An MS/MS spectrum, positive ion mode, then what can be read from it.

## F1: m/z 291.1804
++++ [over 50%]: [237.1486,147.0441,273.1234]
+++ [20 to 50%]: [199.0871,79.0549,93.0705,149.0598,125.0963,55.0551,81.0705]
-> Precursor loses 3 H2O to 237.1486. By mass alone: 125.0963 C8H13O+, 81.0705 C6H9+, 79.0549 C6H7+. Formula: undetermined. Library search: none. CE 27.5.

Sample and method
Study organism: Perilla frutescens
MS platform: Q Exactive
Title: Reference metabolome of Perilla frutescens, several tissues, redundant spectra removed
